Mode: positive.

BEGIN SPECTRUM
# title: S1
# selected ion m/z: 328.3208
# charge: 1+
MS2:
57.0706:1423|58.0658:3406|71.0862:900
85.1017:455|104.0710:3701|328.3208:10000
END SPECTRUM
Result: Fragments: 104.0710 C4H10NO2+, 58.0658 C3H8N+. Likely carboxymethyl-hexadecyl-dimethylazanium, CCCCCCCCCCCCCCCC[N+](C)(C)CC(=O)[O-] or a close isomer (C20H41NO2, [M+H]+). (p = 0.81). Retention 9.9 min.
Candidates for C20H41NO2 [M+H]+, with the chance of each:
- 81% carboxymethyl-hexadecyl-dimethylazanium, CCCCCCCCCCCCCCCC[N+](C)(C)CC(=O)[O-]
- 19% not listed

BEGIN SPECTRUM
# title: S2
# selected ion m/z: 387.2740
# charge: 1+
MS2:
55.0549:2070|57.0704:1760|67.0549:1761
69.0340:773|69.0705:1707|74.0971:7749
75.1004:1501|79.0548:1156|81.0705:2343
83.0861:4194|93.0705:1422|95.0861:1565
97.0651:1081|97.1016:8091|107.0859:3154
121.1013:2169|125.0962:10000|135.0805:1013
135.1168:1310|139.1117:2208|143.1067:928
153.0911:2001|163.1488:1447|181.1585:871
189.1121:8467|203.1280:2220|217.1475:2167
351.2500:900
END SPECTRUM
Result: Ion C21H39O6+, likely [M+H]+ of C21H38O6; structure open. (p = 0.75). Retention 9.9 min.

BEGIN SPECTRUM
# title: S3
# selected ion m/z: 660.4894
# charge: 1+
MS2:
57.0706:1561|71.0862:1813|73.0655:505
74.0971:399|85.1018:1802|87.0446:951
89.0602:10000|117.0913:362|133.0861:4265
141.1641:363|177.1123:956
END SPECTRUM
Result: Fragments: 177.1123 C8H17O4+, 133.0861 C6H13O3+, 89.0602 C4H9O2+, 85.1018 C6H13+, 71.0862 C5H11+, 57.0706 C4H9+. [M+NH4]+ of C32H66O12; a weak lead is CCCCCCCCCCOCCOCCOCCOCCOCCOCCOCCOCCOCCOCCOCCO or something close to it. Class: Organooxygen compounds. (p = 0.61). Retention 9.8 min.
Candidates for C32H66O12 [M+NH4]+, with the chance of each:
- 61% CCCCCCCCCCOCCOCCOCCOCCOCCOCCOCCOCCOCCOCCOCCO
- 39% not listed

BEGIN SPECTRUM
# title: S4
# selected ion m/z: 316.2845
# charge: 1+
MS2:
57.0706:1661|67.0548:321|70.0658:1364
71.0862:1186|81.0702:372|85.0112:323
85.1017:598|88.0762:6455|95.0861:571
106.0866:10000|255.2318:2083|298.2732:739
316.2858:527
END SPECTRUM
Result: Likely N,N-bis(2-hydroxyethyl)tetradecanamide, CCCCCCCCCCCCCC(=O)N(CCO)CCO or a close isomer (C18H37NO3, [M+H]+). Class: Fatty Acyls. (p = 0.71). Retention 10.0 min.
Candidates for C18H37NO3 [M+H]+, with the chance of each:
- 71% N,N-bis(2-hydroxyethyl)tetradecanamide, CCCCCCCCCCCCCC(=O)N(CCO)CCO
- 29% not listed

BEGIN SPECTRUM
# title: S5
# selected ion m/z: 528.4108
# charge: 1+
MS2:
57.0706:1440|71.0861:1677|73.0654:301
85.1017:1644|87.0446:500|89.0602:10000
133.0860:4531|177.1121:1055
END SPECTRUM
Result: Likely CCCCCCCCCCOCCOCCOCCOCCOCCOCCOCCOCCO or a close isomer (C26H54O9, [M+NH4]+). (p = 0.71). Retention 9.9 min.
Candidates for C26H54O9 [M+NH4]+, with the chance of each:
- 71% CCCCCCCCCCOCCOCCOCCOCCOCCOCCOCCOCCO
- 29% not listed

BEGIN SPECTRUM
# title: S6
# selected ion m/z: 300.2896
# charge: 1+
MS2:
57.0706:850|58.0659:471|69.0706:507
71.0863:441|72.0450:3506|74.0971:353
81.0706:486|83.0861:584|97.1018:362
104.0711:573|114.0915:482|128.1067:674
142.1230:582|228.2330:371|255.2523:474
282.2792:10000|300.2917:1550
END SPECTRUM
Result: Ion C18H38NO2+, likely [M+H]+ of C18H37NO2; structure open. (p = 0.84). Retention 9.9 min.

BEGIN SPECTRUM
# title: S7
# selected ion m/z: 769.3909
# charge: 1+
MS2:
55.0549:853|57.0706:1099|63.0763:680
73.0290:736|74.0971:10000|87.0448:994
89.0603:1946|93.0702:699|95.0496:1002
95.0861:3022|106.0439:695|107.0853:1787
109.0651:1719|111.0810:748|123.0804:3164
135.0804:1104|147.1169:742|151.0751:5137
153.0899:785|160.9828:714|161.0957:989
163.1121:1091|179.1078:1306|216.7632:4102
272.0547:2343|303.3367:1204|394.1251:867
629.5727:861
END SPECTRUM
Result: Main product ions: 151.0751 C9H11O2+, 74.0971 C4H12N+. [M+H]+ of C41H56N2O12; a weak lead is CCCNCc1c2c(O)c3c(O)c(C)c4c(c3c1O)C(=O)C(C)(OC=CC(OC)C(C)C(OC(C)=O)C(C)C(O)C(C)C(O)C(C)C=CC=C(C)C(=O)N2)O4 or something close to it. (p = 0.51). Retention 10.0 min.
Candidates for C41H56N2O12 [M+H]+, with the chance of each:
- 29% CCN(CC)C(=O)COc1cc2c(O)c3c(O)c(C)c4c(c13)C(=O)C(C)(OC=CC(OC)C(C)C(O)C(C)C(O)C(C)C(O)C(C)C=CC=C(C)C(=O)N2)O4
- 7% CCCNCc1c2c(O)c3c(O)c(C)c4c(c3c1O)C(=O)C(C)(OC=CC(OC)C(C)C(OC(C)=O)C(C)C(O)C(C)C(O)C(C)C=CC=C(C)C(=O)N2)O4
- 64% not listed

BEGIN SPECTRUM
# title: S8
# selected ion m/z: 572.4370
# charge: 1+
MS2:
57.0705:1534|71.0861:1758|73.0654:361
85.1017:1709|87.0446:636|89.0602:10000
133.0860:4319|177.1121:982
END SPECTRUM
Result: [M+NH4]+ of C28H58O10; a weak lead is CCCCCCCCCCOCCOCCOCCOCCOCCOCCOCCOCCOCCO or something close to it. Class: Organooxygen compounds. (p = 0.54). Retention 9.8 min.
Candidates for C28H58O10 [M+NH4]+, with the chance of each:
- 54% CCCCCCCCCCOCCOCCOCCOCCOCCOCCOCCOCCOCCO
- 4% CC(C)CCCCCCCOCCOCCOCCOCCOCCOCCOCCOCCOCCO
- 42% not listed

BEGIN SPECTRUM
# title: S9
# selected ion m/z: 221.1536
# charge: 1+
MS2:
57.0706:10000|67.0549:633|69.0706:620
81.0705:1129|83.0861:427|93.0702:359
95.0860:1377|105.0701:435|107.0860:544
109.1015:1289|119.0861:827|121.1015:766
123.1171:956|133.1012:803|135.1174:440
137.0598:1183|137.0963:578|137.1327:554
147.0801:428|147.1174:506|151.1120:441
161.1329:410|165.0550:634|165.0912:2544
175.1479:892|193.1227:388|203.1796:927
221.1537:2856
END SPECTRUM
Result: Main product ions: 165.0912 C10H13O2+, 109.1015 C8H13+, 95.0860 C7H11+, 57.0706 C4H9+. Tentatively 2,6-Di-tert-butyl-1,4-benzoquinone, CC(C)(C)C1=CC(=O)C=C(C(C)(C)C)C1=O (C14H20O2, [M+H]+). (p = 0.58). Retention 9.8 min.
Candidates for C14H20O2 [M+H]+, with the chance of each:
- 58% 2,6-Di-tert-butyl-1,4-benzoquinone, CC(C)(C)C1=CC(=O)C=C(C(C)(C)C)C1=O
- 13% CC(C)(C)C1=CC(=O)C(C(C)(C)C)=CC1=O
- 5% 3,5-Di-tert-butyl-o-benzoquinone, CC(C)(C)C1=CC(=O)C(=O)C(C(C)(C)C)=C1
- 24% not listed

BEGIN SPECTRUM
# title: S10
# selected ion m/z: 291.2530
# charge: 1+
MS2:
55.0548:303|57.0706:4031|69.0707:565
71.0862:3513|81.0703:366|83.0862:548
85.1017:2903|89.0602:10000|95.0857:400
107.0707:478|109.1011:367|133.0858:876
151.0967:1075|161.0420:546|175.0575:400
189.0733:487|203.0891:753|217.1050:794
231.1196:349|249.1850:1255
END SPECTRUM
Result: Fragment formulas: 151.0967 C6H15O4+, 85.1017 C6H13+, 71.0862 C5H11+, 57.0706 C4H9+. [M+H]+ of C16H34O4; a weak lead is 2-[2-(2-decoxyethoxy)ethoxy]ethanol, CCCCCCCCCCOCCOCCOCCO or something close to it. (p = 0.51). Retention 10.0 min.
Candidates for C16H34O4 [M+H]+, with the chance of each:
- 51% 2-[2-(2-decoxyethoxy)ethoxy]ethanol, CCCCCCCCCCOCCOCCOCCO
- 4% 2-[2-(2-decan-2-yloxyethoxy)ethoxy]ethanol, CCCCCCCCC(C)OCCOCCOCCO
- 45% not listed

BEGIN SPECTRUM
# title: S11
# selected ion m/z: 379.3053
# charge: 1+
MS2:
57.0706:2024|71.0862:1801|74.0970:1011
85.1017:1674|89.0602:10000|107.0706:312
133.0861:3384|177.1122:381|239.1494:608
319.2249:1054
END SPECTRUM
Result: Fragments: 133.0861 C6H13O3+, 89.0602 C4H9O2+, 71.0862 C5H11+, 57.0706 C4H9+. [M+H]+ of C20H42O6; a weak lead is 2-[2-[2-[2-(2-decoxyethoxy)ethoxy]ethoxy]ethoxy]ethanol, CCCCCCCCCCOCCOCCOCCOCCOCCO or something close to it. (p = 0.62). Retention 9.9 min.
Candidates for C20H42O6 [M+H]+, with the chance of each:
- 62% 2-[2-[2-[2-(2-decoxyethoxy)ethoxy]ethoxy]ethoxy]ethanol, CCCCCCCCCCOCCOCCOCCOCCOCCO
- 3% CCCCCCC(C)CCOCCOCCOCCOCCOCCO
- 35% not listed

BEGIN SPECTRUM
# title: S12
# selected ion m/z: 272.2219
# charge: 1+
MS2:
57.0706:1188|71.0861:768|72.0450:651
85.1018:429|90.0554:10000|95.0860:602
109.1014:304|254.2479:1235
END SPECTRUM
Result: Ion C15H30NO3+, likely [M+H]+ of C15H29NO3; structure open. (p = 0.96). Retention 9.9 min.
Candidates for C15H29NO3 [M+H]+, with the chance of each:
- 30% 2-(dodecanoylamino)propanoic acid, CCCCCCCCCCCC(=O)NC(C)C(=O)O
- 13% N-Dodecanoyl-N-methylglycine, CCCCCCCCCCCC(=O)N(C)CC(=O)O
- 57% not listed

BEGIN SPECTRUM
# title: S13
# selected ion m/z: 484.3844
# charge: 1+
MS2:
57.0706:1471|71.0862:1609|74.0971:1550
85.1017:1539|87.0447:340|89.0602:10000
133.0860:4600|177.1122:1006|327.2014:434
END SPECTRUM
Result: Fragment formulas: 133.0860 C6H13O3+, 89.0602 C4H9O2+, 71.0862 C5H11+. [M+NH4]+ of C24H50O8; a weak lead is CCCCCCCCCCOCCOCCOCCOCCOCCOCCOCCO or something close to it. (p = 0.66). Retention 9.9 min.
Candidates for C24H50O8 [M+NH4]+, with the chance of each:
- 66% CCCCCCCCCCOCCOCCOCCOCCOCCOCCOCCO
- 34% not listed

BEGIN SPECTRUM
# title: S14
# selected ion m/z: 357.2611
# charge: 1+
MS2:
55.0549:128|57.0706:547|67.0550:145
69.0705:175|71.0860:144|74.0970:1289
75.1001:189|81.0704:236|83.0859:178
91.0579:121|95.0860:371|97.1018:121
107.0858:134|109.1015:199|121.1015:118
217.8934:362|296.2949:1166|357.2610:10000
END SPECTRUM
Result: The ion is C18H38NaO5+. Another ion of the same compound would help confirm this. Retention 9.9 min.

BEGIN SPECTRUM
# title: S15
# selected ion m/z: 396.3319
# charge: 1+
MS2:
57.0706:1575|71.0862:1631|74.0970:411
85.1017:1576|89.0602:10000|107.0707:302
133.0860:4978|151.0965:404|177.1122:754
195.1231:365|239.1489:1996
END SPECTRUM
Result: [M+NH4]+ of C20H42O6; a weak lead is 2-[2-[2-[2-(2-decoxyethoxy)ethoxy]ethoxy]ethoxy]ethanol, CCCCCCCCCCOCCOCCOCCOCCOCCO or something close to it. Class: Organooxygen compounds. (p = 0.51). Retention 9.9 min.
Candidates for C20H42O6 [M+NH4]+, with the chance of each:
- 51% 2-[2-[2-[2-(2-decoxyethoxy)ethoxy]ethoxy]ethoxy]ethanol, CCCCCCCCCCOCCOCCOCCOCCOCCO
- 6% CCCCC(C)CCCCOCCOCCOCCOCCOCCO
- 5% CCCCCCC(C)CCOCCOCCOCCOCCOCCO
- 4% CC(C)CCCCCCCOCCOCCOCCOCCOCCO
- 4% CCCCCC(C)CCCOCCOCCOCCOCCOCCO
- 30% not listed

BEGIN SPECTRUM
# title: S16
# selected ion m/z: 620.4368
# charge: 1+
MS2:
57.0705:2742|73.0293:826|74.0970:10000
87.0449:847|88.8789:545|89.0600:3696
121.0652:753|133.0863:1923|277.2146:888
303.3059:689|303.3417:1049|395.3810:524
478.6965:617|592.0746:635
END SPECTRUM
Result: Best ion formula, uncertain: C32H62NO10+. This spectrum alone may not be enough to confirm it. (p = 0.80). Retention 10.0 min.

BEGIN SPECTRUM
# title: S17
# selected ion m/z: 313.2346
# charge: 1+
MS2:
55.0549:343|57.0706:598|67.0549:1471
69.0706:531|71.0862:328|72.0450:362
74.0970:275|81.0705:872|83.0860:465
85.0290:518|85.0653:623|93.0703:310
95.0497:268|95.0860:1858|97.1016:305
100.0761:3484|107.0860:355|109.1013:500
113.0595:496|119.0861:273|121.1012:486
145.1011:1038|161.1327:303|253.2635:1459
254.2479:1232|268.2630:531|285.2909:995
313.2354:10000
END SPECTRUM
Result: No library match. Formula: undetermined. By mass alone: 109.1013 C8H13+, 100.0761 C5H10NO+, 95.0860 C7H11+, 85.0653 C5H9O+, 85.0290 C4H5O2+, 81.0705 C6H9+, 69.0706 C5H9+, 67.0549 C5H7+. Retention 10.0 min.

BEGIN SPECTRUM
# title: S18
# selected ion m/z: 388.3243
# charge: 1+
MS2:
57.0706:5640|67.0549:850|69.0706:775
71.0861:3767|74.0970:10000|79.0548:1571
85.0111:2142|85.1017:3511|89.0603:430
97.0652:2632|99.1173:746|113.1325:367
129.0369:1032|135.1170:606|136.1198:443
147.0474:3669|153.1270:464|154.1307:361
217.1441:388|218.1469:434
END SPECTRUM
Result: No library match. Tentative formulas, best first: C22H46NO2S+, score 0.20. By mass alone: 97.0652 C6H9O+, 85.1017 C6H13+, 79.0548 C6H7+, 74.0970 C4H12N+, 71.0861 C5H11+, 69.0706 C5H9+, 67.0549 C5H7+, 57.0706 C4H9+. Retention 9.8 min.

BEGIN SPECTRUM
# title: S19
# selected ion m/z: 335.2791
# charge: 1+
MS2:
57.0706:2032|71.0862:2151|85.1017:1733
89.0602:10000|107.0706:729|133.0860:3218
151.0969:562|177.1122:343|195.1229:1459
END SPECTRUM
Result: [M+H]+ of C18H38O5; a weak lead is 2-[2-[2-(2-decoxyethoxy)ethoxy]ethoxy]ethanol, CCCCCCCCCCOCCOCCOCCOCCO or something close to it. Class: Organooxygen compounds. (p = 0.69). Retention 9.9 min.
Candidates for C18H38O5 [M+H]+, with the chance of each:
- 69% 2-[2-[2-(2-decoxyethoxy)ethoxy]ethoxy]ethanol, CCCCCCCCCCOCCOCCOCCOCCO
- 31% not listed

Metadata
Instrument: Q Exactive HF
Preparation in this study: Culture supernatant extracted by solid phase extraction (PPL); untargeted LC-MS/MS on Q Exactive HF.
Extract: solid phase extraction (PPL)
Run type: medium control
Dataset: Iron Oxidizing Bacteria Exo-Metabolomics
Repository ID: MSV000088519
